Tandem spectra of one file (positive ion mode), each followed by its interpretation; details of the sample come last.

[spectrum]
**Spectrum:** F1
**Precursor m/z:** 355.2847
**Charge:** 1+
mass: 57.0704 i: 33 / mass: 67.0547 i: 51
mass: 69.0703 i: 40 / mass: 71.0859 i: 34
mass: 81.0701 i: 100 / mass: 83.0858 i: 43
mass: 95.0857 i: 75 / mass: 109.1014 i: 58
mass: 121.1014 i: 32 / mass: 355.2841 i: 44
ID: Ion C21H39O4+, likely [M+H]+ of C21H38O4; structure open. Elutes at 5.5 min.
Peak assignments: 57.0704 C4H9+; 67.0547 C5H7+; 69.0703 C5H9+; 71.0859 C5H11+; 81.0701 C6H9+; 83.0858 C6H11+; 95.0857 C7H11+; 109.1014 C8H13+; 121.1014 C9H13+; 355.2841 C21H39O4+ precursor

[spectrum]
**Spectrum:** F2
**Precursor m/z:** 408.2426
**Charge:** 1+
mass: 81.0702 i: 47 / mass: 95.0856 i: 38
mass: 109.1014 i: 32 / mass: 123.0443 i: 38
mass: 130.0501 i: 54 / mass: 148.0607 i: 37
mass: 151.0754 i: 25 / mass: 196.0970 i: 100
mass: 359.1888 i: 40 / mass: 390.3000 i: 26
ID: Best ion formula, uncertain: C19H38NO6S+. This scan alone may not settle the call. Elutes at 5.5 min.
Peak assignments: 81.0702 C6H9+; 95.0856 C7H11+; 109.1014 C8H13+; 123.0443 C7H7O2+; 151.0754 C9H11O2+; 196.0970 C10H14NO3+; 359.1888 C18H31O5S+ loss of CH7NO

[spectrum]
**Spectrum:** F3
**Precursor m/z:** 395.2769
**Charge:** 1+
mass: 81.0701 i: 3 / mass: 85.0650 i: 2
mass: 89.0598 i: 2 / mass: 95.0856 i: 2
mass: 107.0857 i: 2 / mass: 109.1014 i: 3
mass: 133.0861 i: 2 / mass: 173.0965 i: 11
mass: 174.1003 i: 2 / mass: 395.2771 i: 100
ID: Fragments with one fitting formula: 133.0861 C6H13O3+, 109.1014 C8H13+, 107.0857 C8H11+, 95.0856 C7H11+, 89.0598 C4H9O2+, 85.0650 C5H9O+, 81.0701 C6H9+. Elutes at 5.5 min.

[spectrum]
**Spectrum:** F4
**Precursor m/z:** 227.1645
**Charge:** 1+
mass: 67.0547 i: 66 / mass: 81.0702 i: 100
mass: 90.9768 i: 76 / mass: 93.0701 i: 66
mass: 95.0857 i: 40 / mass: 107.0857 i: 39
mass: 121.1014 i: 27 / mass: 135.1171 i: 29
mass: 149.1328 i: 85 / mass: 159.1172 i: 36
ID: Ion C13H23O3+, likely [M+H]+ of C13H22O3; structure open. Elutes at 5.5 min.
Peak assignments: 67.0547 C5H7+; 81.0702 C6H9+; 93.0701 C7H9+; 95.0857 C7H11+; 107.0857 C8H11+; 121.1014 C9H13+; 135.1171 C10H15+ loss of C3H8O3; 149.1328 C11H17+ loss of C2H6O3; 159.1172 C12H15+ loss of CH8O3

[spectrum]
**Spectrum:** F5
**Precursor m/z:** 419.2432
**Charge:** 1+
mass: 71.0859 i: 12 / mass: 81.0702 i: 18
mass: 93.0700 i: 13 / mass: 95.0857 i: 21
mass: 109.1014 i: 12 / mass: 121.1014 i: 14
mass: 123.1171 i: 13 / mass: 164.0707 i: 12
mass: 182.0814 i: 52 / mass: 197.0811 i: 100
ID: Ion C24H35O6+, likely [M+H]+ of C24H34O6; structure open. This scan alone may not settle the call. Elutes at 5.6 min.
Peak assignments: 71.0859 C5H11+; 81.0702 C6H9+; 93.0700 C7H9+; 95.0857 C7H11+; 109.1014 C8H13+; 121.1014 C9H13+; 123.1171 C9H15+; 197.0811 C10H13O4+
Structure candidates for C24H34O6 [M+H]+, most likely first: COC1=C(OC)C(=O)C(CC=C(C)CCC=C(C)CCCC(C)C(=O)O)=C(C)C1=O (in silico) (10%); something else (90%)

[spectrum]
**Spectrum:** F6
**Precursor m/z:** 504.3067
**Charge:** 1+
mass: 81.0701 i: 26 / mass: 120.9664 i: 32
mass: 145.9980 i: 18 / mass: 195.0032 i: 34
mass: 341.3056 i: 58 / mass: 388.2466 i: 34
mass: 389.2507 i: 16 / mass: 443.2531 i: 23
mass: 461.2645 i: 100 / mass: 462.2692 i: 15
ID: Likely the lipid LPE 18:0 (C23H48NO7P, [M+Na]+). Elutes at 5.6 min.
Peak assignments: 81.0701 C6H9+; 145.9980 C2H6NNaO3P+; 195.0032 C3H9NaO6P+; 341.3056 C21H41O3+; 443.2531 C21H41NaO6P+ loss of C2H7NO; 461.2645 C21H43NaO7P+ loss of C2H5N

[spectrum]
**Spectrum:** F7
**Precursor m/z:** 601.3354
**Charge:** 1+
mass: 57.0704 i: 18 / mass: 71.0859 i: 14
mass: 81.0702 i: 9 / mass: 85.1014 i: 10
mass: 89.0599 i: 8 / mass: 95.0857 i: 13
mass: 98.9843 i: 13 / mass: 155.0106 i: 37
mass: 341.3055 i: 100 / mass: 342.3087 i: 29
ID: Likely the lipid LPI 18:0 (C27H53O12P, [M+H]+). Elutes at 5.6 min.
Peak assignments: 57.0704 C4H9+; 71.0859 C5H11+; 81.0702 C6H9+; 85.1014 C6H13+; 89.0599 C4H9O2+; 95.0857 C7H11+; 98.9843 H4O4P+; 155.0106 C3H8O5P+; 341.3055 C21H41O3+

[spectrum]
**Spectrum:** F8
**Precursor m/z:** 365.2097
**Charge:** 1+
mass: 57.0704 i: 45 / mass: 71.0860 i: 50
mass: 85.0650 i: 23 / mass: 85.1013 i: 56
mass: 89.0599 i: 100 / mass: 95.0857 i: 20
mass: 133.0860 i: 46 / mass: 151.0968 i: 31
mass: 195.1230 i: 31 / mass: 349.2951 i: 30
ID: Ranked ion formulas (unconfirmed): C17H34O6P+ (84% of fragment height). Fragments with one fitting formula: 151.0968 C6H15O4+, 133.0860 C6H13O3+, 95.0857 C7H11+, 89.0599 C4H9O2+, 85.1013 C6H13+, 85.0650 C5H9O+, 71.0860 C5H11+, 57.0704 C4H9+. Elutes at 5.6 min.

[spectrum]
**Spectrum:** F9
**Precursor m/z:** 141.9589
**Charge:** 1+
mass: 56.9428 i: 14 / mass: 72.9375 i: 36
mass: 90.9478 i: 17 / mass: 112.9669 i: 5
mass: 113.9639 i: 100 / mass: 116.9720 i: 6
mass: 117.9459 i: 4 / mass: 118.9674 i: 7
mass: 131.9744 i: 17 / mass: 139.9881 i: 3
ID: Reads as inorganic or metal-containing ion. Elutes at 5.6 min.

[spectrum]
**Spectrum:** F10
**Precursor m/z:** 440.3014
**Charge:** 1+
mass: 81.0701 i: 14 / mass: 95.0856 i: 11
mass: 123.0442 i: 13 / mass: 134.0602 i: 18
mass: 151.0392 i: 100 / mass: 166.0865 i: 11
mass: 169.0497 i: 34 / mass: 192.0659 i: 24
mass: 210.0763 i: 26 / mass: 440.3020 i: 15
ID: Best ion formula, uncertain: C24H42NO6+. Elutes at 5.6 min.
Peak assignments: 81.0701 C6H9+; 95.0856 C7H11+; 123.0442 C7H7O2+; 134.0602 C8H8NO+; 151.0392 C8H7O3+; 166.0865 C9H12NO2+; 169.0497 C8H9O4+; 192.0659 C10H10NO3+; 210.0763 C10H12NO4+; 440.3020 C24H42NO6+ precursor

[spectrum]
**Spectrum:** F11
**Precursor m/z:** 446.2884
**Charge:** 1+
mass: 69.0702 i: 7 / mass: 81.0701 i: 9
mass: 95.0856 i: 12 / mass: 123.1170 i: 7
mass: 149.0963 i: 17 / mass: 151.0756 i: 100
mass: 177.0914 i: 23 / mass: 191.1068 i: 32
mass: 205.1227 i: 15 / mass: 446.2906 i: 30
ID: Ion C24H41NNaO5+, likely [M+Na]+ of C24H41NO5; structure open. This ion alone may not settle the call. Elutes at 5.6 min.
Peak assignments: 69.0702 C5H9+; 81.0701 C6H9+; 95.0856 C7H11+; 123.1170 C9H15+; 149.0963 C10H13O+; 151.0756 C9H11O2+; 177.0914 C11H13O2+; 191.1068 C12H15O2+; 205.1227 C13H17O2+; 446.2906 C24H41NNaO5+ precursor

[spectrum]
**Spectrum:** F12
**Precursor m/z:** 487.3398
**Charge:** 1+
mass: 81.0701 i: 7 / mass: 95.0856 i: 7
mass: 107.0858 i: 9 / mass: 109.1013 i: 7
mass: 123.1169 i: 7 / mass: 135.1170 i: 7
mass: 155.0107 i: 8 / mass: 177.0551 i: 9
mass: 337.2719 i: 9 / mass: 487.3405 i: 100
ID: Best ion formula, uncertain: C28H48NaO5+. This scan alone may not settle the call. Elutes at 5.6 min.
Peak assignments: 81.0701 C6H9+; 95.0856 C7H11+; 107.0858 C8H11+; 109.1013 C8H13+; 123.1169 C9H15+; 135.1170 C10H15+; 177.0551 C10H9O3+; 337.2719 C19H38NaO3+; 487.3405 C28H48NaO5+ precursor

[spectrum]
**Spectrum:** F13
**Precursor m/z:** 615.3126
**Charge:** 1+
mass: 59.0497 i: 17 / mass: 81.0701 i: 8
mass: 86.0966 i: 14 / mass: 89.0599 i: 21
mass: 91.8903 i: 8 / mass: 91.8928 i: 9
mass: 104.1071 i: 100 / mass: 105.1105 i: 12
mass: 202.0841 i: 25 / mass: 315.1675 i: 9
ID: Ranked ion formulas (unconfirmed): C29H47N2O12+ (75% of fragment height). Fragments with one fitting formula: 104.1071 C5H14NO+, 89.0599 C4H9O2+, 86.0966 C5H12N+, 81.0701 C6H9+, 59.0497 C3H7O+. Elutes at 5.6 min.

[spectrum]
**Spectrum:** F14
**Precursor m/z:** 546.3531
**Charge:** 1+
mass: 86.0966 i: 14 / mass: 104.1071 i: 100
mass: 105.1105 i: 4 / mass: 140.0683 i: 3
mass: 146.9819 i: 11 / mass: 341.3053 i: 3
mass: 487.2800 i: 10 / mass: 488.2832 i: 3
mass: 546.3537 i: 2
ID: Ion C26H54NNaO7P+, likely [M+Na]+ of C26H54NO7P; structure open. Elutes at 5.6 min.
Peak assignments: 86.0966 C5H12N+; 104.1071 C5H14NO+; 146.9819 C2H5NaO4P+; 487.2800 C23H45NaO7P+ loss of C3H9N; 546.3537 C26H54NNaO7P+ precursor

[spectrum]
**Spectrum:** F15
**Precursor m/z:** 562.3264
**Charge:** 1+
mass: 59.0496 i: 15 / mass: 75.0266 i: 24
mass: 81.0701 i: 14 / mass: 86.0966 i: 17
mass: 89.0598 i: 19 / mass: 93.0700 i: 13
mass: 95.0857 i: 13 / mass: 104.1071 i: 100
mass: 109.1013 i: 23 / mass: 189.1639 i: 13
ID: A weak lead: LPC 18:0, C26H54NO7P, [M+K]+. This scan alone may not settle the call. Elutes at 5.6 min.
Peak assignments: 59.0496 C3H7O+; 81.0701 C6H9+; 86.0966 C5H12N+; 93.0700 C7H9+; 95.0857 C7H11+; 104.1071 C5H14NO+; 109.1013 C8H13+; 189.1639 C14H21+

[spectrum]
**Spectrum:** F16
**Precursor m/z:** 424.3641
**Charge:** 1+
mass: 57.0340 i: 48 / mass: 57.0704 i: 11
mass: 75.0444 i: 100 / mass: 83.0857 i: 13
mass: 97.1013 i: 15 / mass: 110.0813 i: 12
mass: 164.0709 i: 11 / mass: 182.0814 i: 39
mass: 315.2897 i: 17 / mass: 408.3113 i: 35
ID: Ion C22H50NO6+, likely [M+NH4]+ of C22H46O6; structure open. Elutes at 5.6 min.
Peak assignments: 57.0340 C3H5O+; 57.0704 C4H9+; 75.0444 C3H7O2+; 83.0857 C6H11+; 97.1013 C7H13+; 315.2897 C19H39O3+
Structure candidates for C22H46O6 [M+NH4]+, most likely first: 3-[16-(2,3-dihydroxypropoxy)hexadecoxy]propane-1,2-diol, OCC(O)COCCCCCCCCCCCCCCCCOCC(O)CO (26%); something else (74%)

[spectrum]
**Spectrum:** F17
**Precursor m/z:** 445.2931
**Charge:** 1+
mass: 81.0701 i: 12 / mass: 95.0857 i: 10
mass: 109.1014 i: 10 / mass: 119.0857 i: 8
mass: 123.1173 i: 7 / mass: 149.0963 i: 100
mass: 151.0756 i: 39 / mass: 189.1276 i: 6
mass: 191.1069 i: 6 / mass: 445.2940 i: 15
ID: Ion C22H46KO6+, likely [M+K]+ of C22H46O6; structure open. This ion alone may not settle the call. Elutes at 5.6 min.
Peak assignments: 81.0701 C6H9+; 95.0857 C7H11+; 109.1014 C8H13+; 119.0857 C9H11+; 123.1173 C9H15+; 149.0963 C10H13O+; 151.0756 C9H11O2+; 189.1276 C13H17O+; 445.2940 C22H46KO6+ precursor

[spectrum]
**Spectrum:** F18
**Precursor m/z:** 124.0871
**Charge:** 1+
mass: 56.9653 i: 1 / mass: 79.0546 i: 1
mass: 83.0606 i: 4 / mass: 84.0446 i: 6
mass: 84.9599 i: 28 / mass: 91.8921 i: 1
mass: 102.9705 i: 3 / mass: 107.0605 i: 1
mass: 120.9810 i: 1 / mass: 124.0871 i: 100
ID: Best ion formula, uncertain: C6H10N3+. The call may need more than this one scan. Elutes at 5.7 min.

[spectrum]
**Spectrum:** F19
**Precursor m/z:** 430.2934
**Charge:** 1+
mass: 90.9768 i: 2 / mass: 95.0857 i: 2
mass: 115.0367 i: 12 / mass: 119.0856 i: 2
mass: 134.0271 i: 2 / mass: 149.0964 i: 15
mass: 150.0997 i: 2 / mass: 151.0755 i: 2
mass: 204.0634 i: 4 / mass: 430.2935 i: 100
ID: Best ion formula, uncertain: C24H41NNaO4+. This ion alone may not settle the call. Elutes at 5.7 min.
Peak assignments: 95.0857 C7H11+; 115.0367 C3H8NaO3+; 119.0856 C9H11+; 149.0964 C10H13O+; 151.0755 C9H11O2+; 204.0634 C9H11NNaO3+; 430.2935 C24H41NNaO4+ precursor

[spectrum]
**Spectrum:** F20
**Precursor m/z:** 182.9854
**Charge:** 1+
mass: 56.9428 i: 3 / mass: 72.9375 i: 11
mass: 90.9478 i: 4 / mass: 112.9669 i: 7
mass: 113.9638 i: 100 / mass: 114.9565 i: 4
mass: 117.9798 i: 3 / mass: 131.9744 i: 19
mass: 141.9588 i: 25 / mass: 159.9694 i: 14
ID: Reads as inorganic or metal-containing ion. Elutes at 5.7 min.

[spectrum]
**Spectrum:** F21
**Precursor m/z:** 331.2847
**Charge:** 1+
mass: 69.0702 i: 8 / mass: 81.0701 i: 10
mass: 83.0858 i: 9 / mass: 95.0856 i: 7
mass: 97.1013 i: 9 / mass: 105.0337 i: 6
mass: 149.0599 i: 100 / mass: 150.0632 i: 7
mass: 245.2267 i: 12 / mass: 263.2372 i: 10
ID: Ion C19H39O4+, likely [M+H]+ of C19H38O4; structure open. Elutes at 5.7 min.

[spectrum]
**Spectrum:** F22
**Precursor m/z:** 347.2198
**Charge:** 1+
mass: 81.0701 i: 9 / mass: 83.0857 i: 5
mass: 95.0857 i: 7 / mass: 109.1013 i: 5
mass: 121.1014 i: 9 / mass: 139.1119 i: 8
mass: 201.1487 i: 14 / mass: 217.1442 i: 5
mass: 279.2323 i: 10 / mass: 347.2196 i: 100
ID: Best ion formula, uncertain: C19H32NaO4+. Elutes at 5.7 min.
Peak assignments: 81.0701 C6H9+; 83.0857 C6H11+; 95.0857 C7H11+; 109.1013 C8H13+; 121.1014 C9H13+; 139.1119 C9H15O+; 201.1487 C11H21O3+; 217.1442 C11H21O4+; 279.2323 C18H31O2+ loss of CHNaO2; 347.2196 C19H32NaO4+ precursor

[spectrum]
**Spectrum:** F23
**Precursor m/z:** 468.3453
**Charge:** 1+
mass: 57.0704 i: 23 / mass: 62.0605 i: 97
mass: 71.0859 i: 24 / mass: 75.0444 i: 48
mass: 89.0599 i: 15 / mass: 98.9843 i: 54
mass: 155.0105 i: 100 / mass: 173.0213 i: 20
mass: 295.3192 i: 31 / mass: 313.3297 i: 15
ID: A weak lead: LPE O-18:0, C23H50NO6P, [M+H]+. Elutes at 5.7 min.
Peak assignments: 57.0704 C4H9+; 62.0605 C2H8NO+; 71.0859 C5H11+; 75.0444 C3H7O2+; 98.9843 H4O4P+; 155.0105 C3H8O5P+; 173.0213 C3H10O6P+

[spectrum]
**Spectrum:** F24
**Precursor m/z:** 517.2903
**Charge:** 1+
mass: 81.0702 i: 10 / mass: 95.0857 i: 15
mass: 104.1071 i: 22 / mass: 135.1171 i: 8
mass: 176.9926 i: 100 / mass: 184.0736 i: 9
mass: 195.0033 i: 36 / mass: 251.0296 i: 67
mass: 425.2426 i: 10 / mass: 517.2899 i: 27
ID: A weak lead: LPG O-18:2, C24H47O8P, [M+Na]+. Elutes at 5.7 min.
Peak assignments: 81.0702 C6H9+; 95.0857 C7H11+; 135.1171 C10H15+; 176.9926 C3H7NaO5P+; 195.0033 C3H9NaO6P+; 251.0296 C6H13NaO7P+; 425.2426 C21H39NaO5P+ loss of C3H8O3; 517.2899 C24H47NaO8P+ precursor

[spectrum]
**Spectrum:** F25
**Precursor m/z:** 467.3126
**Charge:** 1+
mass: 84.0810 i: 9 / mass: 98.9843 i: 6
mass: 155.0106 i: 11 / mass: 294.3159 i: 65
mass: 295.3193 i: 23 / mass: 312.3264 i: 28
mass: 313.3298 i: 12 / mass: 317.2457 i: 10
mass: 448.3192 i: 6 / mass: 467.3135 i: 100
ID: Fragments with one fitting formula: 84.0810 C5H10N+. Elutes at 5.7 min.

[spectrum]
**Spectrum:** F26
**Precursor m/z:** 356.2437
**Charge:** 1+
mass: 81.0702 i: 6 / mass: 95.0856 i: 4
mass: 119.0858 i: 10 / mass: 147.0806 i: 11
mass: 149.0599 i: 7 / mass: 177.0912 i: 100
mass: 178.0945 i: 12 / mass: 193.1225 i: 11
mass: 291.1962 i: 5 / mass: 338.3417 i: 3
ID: [M+NH4]+ of C19H30O5, probably Piperonyl butoxide, CCCCOCCOCCOCc1cc2c(cc1CCC)OCO2. Elutes at 5.7 min.
Peak assignments: 81.0702 C6H9+; 119.0858 C9H11+; 147.0806 C10H11O+; 149.0599 C9H9O2+; 177.0912 C11H13O2+ (*Cc1cc2c(cc1CCC)OCO2); 193.1225 C12H17O2+; 291.1962 C18H27O3+ loss of CH7NO2
Structure candidates for C19H30O5 [M+NH4]+, most likely first: Piperonyl butoxide, CCCCOCCOCCOCc1cc2c(cc1CCC)OCO2 (88%); something else (12%)

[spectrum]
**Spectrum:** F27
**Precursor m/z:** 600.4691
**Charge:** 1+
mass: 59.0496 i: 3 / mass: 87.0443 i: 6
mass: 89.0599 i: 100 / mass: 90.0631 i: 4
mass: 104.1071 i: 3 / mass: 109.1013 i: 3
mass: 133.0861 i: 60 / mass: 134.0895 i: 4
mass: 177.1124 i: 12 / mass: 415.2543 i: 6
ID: Likely Polidocanol, CCCCCCCCCCCCOCCOCCOCCOCCOCCOCCOCCOCCOCCO or a close isomer (C30H62O10, [M+NH4]+). Elutes at 5.7 min.
Peak assignments: 87.0443 C4H7O2+; 89.0599 C4H9O2+; 133.0861 C6H13O3+; 177.1124 C8H17O4+; 415.2543 C18H39O10+
Structure candidates for C30H62O10 [M+NH4]+, most likely first: Polidocanol, CCCCCCCCCCCCOCCOCCOCCOCCOCCOCCOCCOCCOCCO (84%); something else (16%)

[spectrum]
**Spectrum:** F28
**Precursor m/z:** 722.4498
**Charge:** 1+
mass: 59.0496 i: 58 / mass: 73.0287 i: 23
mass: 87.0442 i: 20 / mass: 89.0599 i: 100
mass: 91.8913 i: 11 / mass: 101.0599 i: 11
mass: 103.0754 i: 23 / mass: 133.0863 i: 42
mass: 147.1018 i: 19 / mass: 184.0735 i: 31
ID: Ranked ion formulas (unconfirmed): C39H64NO11+ (83% of fragment height). Fragments with one fitting formula: 147.1018 C7H15O3+, 133.0863 C6H13O3+, 103.0754 C5H11O2+, 101.0599 C5H9O2+, 89.0599 C4H9O2+, 87.0442 C4H7O2+, 73.0287 C3H5O2+, 59.0496 C3H7O+. Elutes at 5.7 min.

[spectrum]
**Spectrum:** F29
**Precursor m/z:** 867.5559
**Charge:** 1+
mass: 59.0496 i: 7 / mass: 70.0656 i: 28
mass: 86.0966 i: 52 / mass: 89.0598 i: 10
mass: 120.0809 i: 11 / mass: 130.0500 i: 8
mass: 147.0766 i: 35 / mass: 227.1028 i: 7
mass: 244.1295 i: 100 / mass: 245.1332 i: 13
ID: Fragments with one fitting formula: 147.0766 C5H11N2O3+, 130.0500 C5H8NO3+, 120.0809 C8H10N+, 89.0598 C4H9O2+, 86.0966 C5H12N+, 70.0656 C4H8N+, 59.0496 C3H7O+. Elutes at 5.7 min.

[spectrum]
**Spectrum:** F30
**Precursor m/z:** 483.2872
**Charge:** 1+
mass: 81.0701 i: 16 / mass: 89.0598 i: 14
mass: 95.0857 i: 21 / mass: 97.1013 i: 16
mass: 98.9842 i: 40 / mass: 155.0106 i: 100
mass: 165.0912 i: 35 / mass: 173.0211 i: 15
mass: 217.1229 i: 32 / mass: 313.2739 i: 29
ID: Ion C28H44KO4+, likely [M+K]+ of C28H44O4; structure open. This ion alone may not settle the call. Elutes at 5.7 min.
Peak assignments: 81.0701 C6H9+; 95.0857 C7H11+; 97.1013 C7H13+; 98.9842 C2H4KO2+; 155.0106 C5H8KO3+; 165.0912 C10H13O2+; 173.0211 C5H10KO4+; 217.1229 C14H17O2+; 313.2739 C19H37O3+

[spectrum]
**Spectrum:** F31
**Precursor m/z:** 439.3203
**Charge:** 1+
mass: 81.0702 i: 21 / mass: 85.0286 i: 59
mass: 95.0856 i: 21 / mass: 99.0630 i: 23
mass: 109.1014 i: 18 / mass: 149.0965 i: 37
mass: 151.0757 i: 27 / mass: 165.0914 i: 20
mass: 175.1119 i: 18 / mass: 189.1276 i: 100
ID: Ion C29H43O3+, likely [M+H]+ of C29H42O3; structure open. Elutes at 5.8 min.
Peak assignments: 81.0702 C6H9+; 85.0286 C4H5O2+; 95.0856 C7H11+; 109.1014 C8H13+; 149.0965 C10H13O+; 151.0757 C9H11O2+; 165.0914 C10H13O2+; 175.1119 C12H15O+; 189.1276 C13H17O+
Structure candidates for C29H42O3 [M+H]+, most likely first: CC(=CCCC(C)=CCCC1(C)CCc2c(C)cc(C)c(C)c2O1)CCC=C(C)C(=O)O (in silico) (6%); CC(=CCCC(C)=CCCC1(C)CCc2c(C)c(O)c(C)c(C)c2O1)CCC=C1COC1 (4%); something else (90%)

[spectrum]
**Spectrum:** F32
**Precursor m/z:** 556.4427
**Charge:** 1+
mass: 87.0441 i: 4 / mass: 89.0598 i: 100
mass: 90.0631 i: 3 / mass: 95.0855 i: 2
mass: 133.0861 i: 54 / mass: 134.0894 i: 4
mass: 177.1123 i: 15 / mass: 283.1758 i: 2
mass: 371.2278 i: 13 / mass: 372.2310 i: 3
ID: Likely Octaethylene glycol monododecyl ether, CCCCCCCCCCCCOCCOCCOCCOCCOCCOCCOCCOCCO or a close isomer (C28H58O9, [M+NH4]+). Likely class: Organooxygen compounds. Elutes at 5.8 min.
Peak assignments: 89.0598 C4H9O2+; 133.0861 C6H13O3+; 177.1123 C8H17O4+; 371.2278 C16H35O9+
Structure candidates for C28H58O9 [M+NH4]+, most likely first: Octaethylene glycol monododecyl ether, CCCCCCCCCCCCOCCOCCOCCOCCOCCOCCOCCOCCO (73%); something else (27%)

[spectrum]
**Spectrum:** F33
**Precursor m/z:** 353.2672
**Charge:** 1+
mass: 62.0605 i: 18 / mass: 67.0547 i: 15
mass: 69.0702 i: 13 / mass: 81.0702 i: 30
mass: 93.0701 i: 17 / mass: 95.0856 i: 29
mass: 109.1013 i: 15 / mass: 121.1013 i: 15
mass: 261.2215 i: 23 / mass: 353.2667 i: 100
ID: Fragments with one fitting formula: 121.1013 C9H13+, 109.1013 C8H13+, 95.0856 C7H11+, 93.0701 C7H9+, 81.0702 C6H9+, 69.0702 C5H9+, 67.0547 C5H7+, 62.0605 C2H8NO+. Elutes at 5.8 min.

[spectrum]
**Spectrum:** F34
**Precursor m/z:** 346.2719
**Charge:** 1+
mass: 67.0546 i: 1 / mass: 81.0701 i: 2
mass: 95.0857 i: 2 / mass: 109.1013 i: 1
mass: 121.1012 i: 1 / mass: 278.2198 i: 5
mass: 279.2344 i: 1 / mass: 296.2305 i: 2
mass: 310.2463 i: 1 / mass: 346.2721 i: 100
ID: Best ion formula, uncertain: C20H37NNaO2+. This ion alone may not settle the call. Elutes at 5.8 min.
Peak assignments: 67.0546 C5H7+; 81.0701 C6H9+; 95.0857 C7H11+; 109.1013 C8H13+; 121.1012 C9H13+; 346.2721 C20H37NNaO2+ precursor

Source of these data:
Species: Mus musculus
Instrument: Q Exactive
Preparation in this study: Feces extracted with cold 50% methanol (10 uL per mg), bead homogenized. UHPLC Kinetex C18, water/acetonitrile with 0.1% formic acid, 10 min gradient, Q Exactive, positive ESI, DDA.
Material: feces
Method: C18 positive mode DDA Q Exactive
Dataset: Maternal Infant Mouse Antibiotics
Keywords: antibiotics, milk
